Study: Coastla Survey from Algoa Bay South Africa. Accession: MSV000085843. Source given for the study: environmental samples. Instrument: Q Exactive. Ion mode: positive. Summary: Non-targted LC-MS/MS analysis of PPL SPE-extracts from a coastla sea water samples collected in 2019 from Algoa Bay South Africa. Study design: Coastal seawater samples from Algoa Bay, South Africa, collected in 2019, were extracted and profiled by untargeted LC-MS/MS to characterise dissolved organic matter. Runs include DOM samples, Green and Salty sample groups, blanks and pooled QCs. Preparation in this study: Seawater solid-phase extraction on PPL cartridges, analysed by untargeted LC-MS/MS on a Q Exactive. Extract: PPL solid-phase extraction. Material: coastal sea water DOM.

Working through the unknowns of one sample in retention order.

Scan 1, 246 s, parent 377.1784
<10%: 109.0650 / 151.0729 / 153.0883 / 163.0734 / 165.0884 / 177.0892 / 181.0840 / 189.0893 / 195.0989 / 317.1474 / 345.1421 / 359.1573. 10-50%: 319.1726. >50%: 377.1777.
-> Tentatively COC(=O)COCCOCCOCCOCCOCCOCCO (C15H30O9, [M+Na]+). Likely class: Carboxylic acids and derivatives. This ion alone may not settle the call.
Assigned peaks: 109.0650: C7H9O+ | 151.0729: C7H12NaO2+ | 153.0883: C7H14NaO2+ | 165.0884: C8H14NaO2+ | 181.0840: C8H14NaO3+ (loss of C7H16O6) | 195.0989: C9H16NaO3+ (loss of C6H14O6) | 319.1726: C13H28NaO7+ (loss of C2H2O2) | 377.1777: precursor

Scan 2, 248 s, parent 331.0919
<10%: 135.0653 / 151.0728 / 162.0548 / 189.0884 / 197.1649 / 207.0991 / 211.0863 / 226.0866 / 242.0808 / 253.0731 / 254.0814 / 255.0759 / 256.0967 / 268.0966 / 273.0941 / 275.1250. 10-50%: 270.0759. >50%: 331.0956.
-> By mass alone: 135.0653 C5H11O4+.

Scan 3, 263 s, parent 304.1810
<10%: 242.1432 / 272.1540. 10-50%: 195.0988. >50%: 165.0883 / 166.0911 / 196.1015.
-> Tentative composition C11H23N6O4+. What was isolated is the M+1 isotope of that ion.

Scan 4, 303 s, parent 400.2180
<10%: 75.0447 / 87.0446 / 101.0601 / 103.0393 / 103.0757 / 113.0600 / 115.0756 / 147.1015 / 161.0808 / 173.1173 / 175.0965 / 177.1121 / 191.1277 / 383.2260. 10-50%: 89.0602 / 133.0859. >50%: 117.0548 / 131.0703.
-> Likely formula C16H30O10 ([M+NH4]+, ion C16H34NO10+).
Assigned peaks: 87.0446: C4H7O2+ | 89.0602: C4H9O2+ | 103.0393: C4H7O3+ | 103.0757: C5H11O2+ | 117.0548: C5H9O3+ | 131.0703: C6H11O3+ | 133.0859: C6H13O3+ | 161.0808: C7H13O4+ | 175.0965: C8H15O4+ | 191.1277: C9H19O4+
Chance of each structure for C16H30O10 [M+NH4]+: 0.30 COC(=O)COCCOCCOCCOCCOCCOCC(=O)OC | 0.26 O=C(O)CCOCCOCCOCCOCCOCCOCCC(=O)O | 0.44 none of these

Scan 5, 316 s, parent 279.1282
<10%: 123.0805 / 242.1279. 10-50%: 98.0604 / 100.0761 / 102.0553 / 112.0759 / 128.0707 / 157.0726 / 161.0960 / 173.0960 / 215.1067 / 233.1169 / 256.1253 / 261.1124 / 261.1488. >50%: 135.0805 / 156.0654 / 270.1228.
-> By mass alone: 112.0759 C6H10NO+, 100.0761 C5H10NO+, 98.0604 C5H8NO+.

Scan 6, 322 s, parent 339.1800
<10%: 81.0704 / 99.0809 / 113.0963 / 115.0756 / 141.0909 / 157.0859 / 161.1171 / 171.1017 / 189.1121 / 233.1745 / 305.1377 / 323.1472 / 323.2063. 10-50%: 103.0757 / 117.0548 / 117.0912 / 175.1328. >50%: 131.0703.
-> Tentative composition C18H27O6+.
Assigned peaks: 99.0809: C6H11O+ | 103.0757: C5H11O2+ | 117.0548: C5H9O3+ | 117.0912: C6H13O2+ | 131.0703: C6H11O3+ | 157.0859: C8H13O3+ (loss of C10H14O3) | 171.1017: C9H15O3+ (loss of C9H12O3) | 175.1328: C9H19O3+ (loss of C9H8O3)

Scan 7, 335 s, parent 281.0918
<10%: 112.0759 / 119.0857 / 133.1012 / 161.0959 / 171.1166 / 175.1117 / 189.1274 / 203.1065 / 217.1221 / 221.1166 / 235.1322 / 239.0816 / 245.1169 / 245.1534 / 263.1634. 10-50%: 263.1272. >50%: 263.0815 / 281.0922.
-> Likely formula C16H12N2O3 ([M+H]+, ion C16H13N2O3+). This scan alone may not settle the call.
Assigned peaks: 239.0816: C14H11N2O2+ (loss of C2H2O) | 263.0815: C16H11N2O2+ (loss of H2O) | 281.0922: precursor

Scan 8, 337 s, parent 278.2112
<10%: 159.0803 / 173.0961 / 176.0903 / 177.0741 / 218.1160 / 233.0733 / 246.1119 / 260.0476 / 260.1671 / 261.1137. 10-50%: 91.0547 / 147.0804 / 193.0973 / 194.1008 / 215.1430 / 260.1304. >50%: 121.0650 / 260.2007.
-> Neutral losses: H2O to 260.2007. Formula candidates: C17H28NO2+ 0.93. The first would be C17H27NO2 as [M+H]+. Under C17H28NO2+: main product ions: 260.2007 C17H26NO+, 215.1430 C15H19O+, 147.0804 C10H11O+, 121.0650 C8H9O+, 91.0547 C7H7+. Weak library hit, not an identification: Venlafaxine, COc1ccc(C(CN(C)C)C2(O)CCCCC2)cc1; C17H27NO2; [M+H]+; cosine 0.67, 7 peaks.

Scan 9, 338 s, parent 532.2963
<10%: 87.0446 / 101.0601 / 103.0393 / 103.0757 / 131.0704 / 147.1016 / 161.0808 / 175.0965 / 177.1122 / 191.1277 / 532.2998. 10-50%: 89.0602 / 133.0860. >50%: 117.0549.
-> Tentatively COC(=O)COCCOCCOCCOCCOCCOCCOCCOCCOCC(=O)OC or a related isomer (C22H42O13, [M+NH4]+). Likely class: Carboxylic acids and derivatives.
Assigned peaks: 89.0602: C4H9O2+ | 103.0757: C5H11O2+ | 117.0549: C5H9O3+ | 131.0704: C6H11O3+ | 133.0860: C6H13O3+ | 161.0808: C7H13O4+ | 532.2998: precursor
Chance of each structure for C22H42O13 [M+NH4]+: 0.42 COC(=O)COCCOCCOCCOCCOCCOCCOCCOCCOCC(=O)OC | 0.26 O=C(O)CCOCCOCCOCCOCCOCCOCCOCCOCCOCCC(=O)O | 0.32 none of these

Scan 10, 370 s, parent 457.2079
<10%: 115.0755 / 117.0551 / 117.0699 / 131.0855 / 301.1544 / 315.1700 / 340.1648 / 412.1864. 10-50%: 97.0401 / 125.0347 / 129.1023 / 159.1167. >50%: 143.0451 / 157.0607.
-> Formula candidates: C23H29N4O6+ 0.76. The first would be C23H28N4O6 as [M+H]+. Under C23H29N4O6+: assigned ions: 315.1700 C18H23N2O3+, 301.1544 C17H21N2O3+, 159.1167 C12H15+, 157.0607 C6H9N2O3+, 143.0451 C5H7N2O3+, 129.1023 C6H13N2O+, 125.0347 C5H5N2O2+, 97.0401 C4H5N2O+.

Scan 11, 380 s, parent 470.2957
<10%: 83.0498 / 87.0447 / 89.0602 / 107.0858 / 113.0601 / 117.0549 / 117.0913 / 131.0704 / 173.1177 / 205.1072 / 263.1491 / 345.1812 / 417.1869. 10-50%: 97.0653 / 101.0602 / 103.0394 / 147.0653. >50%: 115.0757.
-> Tentative composition C21H44NO10+.
Assigned peaks: 83.0498: C5H7O+ | 87.0447: C4H7O2+ | 97.0653: C6H9O+ | 101.0602: C5H9O2+ | 103.0394: C4H7O3+ | 115.0757: C6H11O2+ | 117.0549: C5H9O3+ | 117.0913: C6H13O2+ | 131.0704: C6H11O3+ | 147.0653: C6H11O4+ | 205.1072: C9H17O5+

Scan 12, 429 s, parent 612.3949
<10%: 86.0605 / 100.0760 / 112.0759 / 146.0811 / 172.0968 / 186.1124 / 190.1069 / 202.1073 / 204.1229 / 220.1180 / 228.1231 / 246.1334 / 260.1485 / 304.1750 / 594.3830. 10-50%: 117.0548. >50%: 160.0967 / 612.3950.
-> Formula candidates: C29H58NO12+ 0.67. The first would be C29H57NO12 as [M+H]+. Under C29H58NO12+: assigned ions: 220.1180 C9H18NO5+, 204.1229 C9H18NO4+, 186.1124 C9H16NO3+, 172.0968 C8H14NO3+, 160.0967 C7H14NO3+, 146.0811 C6H12NO3+, 117.0548 C5H9O3+, 86.0605 C4H8NO+.

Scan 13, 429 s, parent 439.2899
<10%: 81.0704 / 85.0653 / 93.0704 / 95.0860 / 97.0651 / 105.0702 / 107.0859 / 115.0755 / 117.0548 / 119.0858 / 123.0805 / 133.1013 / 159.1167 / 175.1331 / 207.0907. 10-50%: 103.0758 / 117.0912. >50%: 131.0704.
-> Likely formula C21H42O9 ([M+H]+, ion C21H43O9+). Likely class: Organooxygen compounds.
Assigned peaks: 103.0758: C5H11O2+ | 117.0912: C6H13O2+ | 131.0704: C6H11O3+
Chance of each structure for C21H42O9 [M+H]+: 0.15 CC(O)COC(C)COC(C)COC(C)COC(C)COC(C)COC(C)C(=O)O (in silico) | 0.09 CC(O)COC(C)COC(C)COC(C)COC(C)COC(C)COCCC(=O)O | 0.76 none of these

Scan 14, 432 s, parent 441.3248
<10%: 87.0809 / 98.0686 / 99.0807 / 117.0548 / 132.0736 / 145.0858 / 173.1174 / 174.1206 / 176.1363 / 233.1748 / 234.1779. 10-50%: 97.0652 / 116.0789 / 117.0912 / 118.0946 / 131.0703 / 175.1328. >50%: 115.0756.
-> Likely formula C21H42O8 ([M+NH4]+, ion C21H46NO8+). Likely class: Organooxygen compounds. What was isolated is the M+1 isotope of that ion.

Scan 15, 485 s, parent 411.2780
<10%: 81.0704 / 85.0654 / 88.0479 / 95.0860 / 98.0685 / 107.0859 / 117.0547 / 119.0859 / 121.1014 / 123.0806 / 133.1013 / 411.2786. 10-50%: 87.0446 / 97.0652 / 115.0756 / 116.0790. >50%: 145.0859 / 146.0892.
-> By mass alone: 145.0859 C7H13O3+, 115.0756 C6H11O2+, 97.0652 C6H9O+, 87.0446 C4H7O2+.

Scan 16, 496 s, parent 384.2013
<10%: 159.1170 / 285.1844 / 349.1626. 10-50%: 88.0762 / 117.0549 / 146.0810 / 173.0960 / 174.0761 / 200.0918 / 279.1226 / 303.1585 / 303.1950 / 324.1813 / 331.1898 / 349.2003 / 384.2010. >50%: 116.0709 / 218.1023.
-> Tentative composition C19H30NO7+.
Assigned peaks: 88.0762: C4H10NO+ | 116.0709: C5H10NO2+ | 117.0549: C5H9O3+ | 146.0810: C6H12NO3+ | 159.1170: C12H15+ | 173.0960: C12H13O+ | 174.0761: C7H12NO4+ | 200.0918: C9H14NO4+ (loss of C10H16O3) | 218.1023: C9H16NO5+ (loss of C10H14O2) | 279.1226: C15H19O5+ (loss of C4H11NO2) | 303.1585: C18H23O4+ (loss of CH7NO3) | 324.1813: C17H26NO5+ (loss of C2H4O2) | 384.2010: precursor

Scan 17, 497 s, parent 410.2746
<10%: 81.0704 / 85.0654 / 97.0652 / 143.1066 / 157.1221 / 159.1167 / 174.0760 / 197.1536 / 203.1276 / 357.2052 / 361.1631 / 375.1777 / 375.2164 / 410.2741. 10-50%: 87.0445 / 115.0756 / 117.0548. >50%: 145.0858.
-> Formula candidates: C19H40NO8+ 0.83. The first would be C19H36O8 as [M+NH4]+. Under C19H40NO8+: fragments: 174.0760 C7H12NO4+, 159.1167 C12H15+, 145.0858 C7H13O3+, 117.0548 C5H9O3+, 115.0756 C6H11O2+, 97.0652 C6H9O+, 87.0445 C4H7O2+.

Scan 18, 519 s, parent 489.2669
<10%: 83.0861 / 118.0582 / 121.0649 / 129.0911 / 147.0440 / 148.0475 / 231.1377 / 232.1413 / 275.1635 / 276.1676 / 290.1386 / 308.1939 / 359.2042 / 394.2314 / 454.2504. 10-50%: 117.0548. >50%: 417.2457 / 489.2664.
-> Likely formula C22H42O10 ([M+Na]+, ion C22H42NaO10+). This ion alone may not settle the call.
Assigned peaks: 117.0548: C5H9O3+ | 147.0440: C9H7O2+ | 417.2457: C19H38NaO8+ (loss of C3H4O2) | 489.2664: precursor

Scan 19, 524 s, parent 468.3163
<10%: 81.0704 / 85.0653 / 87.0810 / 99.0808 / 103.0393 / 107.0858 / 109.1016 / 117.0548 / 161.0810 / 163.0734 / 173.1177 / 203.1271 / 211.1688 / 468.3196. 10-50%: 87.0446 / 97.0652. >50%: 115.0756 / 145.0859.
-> Formula candidates: C22H46NO9+ 0.84. The first would be C22H42O9 as [M+NH4]+. Under C22H46NO9+: fragment formulas: 145.0859 C7H13O3+, 117.0548 C5H9O3+, 115.0756 C6H11O2+, 97.0652 C6H9O+, 87.0446 C4H7O2+.

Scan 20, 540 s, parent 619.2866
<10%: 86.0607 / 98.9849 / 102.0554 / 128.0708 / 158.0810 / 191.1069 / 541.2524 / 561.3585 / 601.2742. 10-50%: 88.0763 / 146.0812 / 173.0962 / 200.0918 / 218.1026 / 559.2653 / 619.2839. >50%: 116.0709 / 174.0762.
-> Neutral losses: C2H4O2 to 559.2653. By mass alone: 174.0762 C7H12NO4+, 146.0812 C6H12NO3+, 116.0709 C5H10NO2+, 102.0554 C4H8NO2+. Formula candidates: C31H43N2O11+ 0.49.

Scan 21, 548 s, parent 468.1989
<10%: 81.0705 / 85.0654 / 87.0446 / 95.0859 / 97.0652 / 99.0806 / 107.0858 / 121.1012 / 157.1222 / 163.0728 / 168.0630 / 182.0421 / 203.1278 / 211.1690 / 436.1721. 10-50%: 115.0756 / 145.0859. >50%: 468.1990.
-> Likely formula C24H31NO7 ([M+Na]+, ion C24H31NNaO7+). This ion alone may not settle the call.
Assigned peaks: 87.0446: C4H7O2+ | 97.0652: C6H9O+ | 115.0756: C6H11O2+ | 145.0859: C7H13O3+ | 163.0728: C8H12NaO2+ | 168.0630: C6H11NNaO3+ | 211.1690: C13H23O2+ | 436.1721: C23H27NNaO6+ (loss of CH4O) | 468.1990: precursor

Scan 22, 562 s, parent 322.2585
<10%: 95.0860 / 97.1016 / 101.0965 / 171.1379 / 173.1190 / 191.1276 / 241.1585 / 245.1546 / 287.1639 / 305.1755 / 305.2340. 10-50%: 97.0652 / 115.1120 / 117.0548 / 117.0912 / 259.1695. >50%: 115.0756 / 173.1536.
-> Likely formula C16H32O5 ([M+NH4]+, ion C16H36NO5+).
Assigned peaks: 95.0860: C7H11+ | 97.0652: C6H9O+ | 97.1016: C7H13+ | 101.0965: C6H13O+ | 115.0756: C6H11O2+ | 115.1120: C7H15O+ | 117.0548: C5H9O3+ | 117.0912: C6H13O2+ | 171.1379: C10H19O2+ (loss of C6H17NO3) | 173.1536: C10H21O2+ (loss of C6H15NO3) | 191.1276: C9H19O4+ (loss of C7H17NO)

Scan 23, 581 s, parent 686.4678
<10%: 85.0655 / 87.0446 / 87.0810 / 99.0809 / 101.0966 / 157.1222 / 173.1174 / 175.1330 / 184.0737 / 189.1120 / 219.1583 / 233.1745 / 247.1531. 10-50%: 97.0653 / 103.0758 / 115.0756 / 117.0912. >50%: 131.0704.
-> Tentative composition C33H68NO13+.
Assigned peaks: 97.0653: C6H9O+ | 103.0758: C5H11O2+ | 115.0756: C6H11O2+ | 117.0912: C6H13O2+ | 131.0704: C6H11O3+ | 175.1330: C9H19O3+

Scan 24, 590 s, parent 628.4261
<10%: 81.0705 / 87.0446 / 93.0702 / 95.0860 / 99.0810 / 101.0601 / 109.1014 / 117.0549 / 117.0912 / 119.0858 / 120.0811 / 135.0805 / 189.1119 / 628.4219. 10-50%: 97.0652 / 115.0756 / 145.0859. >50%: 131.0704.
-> Likely formula C30H58O12 ([M+NH4]+, ion C30H62NO12+).
Assigned peaks: 87.0446: C4H7O2+ | 97.0652: C6H9O+ | 115.0756: C6H11O2+ | 131.0704: C6H11O3+ | 145.0859: C7H13O3+ | 628.4219: precursor

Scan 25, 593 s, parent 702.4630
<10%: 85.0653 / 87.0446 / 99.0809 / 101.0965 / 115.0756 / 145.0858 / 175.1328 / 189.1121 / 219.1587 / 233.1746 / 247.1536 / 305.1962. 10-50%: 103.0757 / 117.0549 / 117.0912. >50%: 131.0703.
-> Likely formula C33H64O14 ([M+NH4]+, ion C33H68NO14+). Likely class: Carboxylic acids and derivatives.
Assigned peaks: 103.0757: C5H11O2+ | 117.0549: C5H9O3+ | 117.0912: C6H13O2+ | 131.0703: C6H11O3+ | 175.1328: C9H19O3+ | 189.1121: C9H17O4+
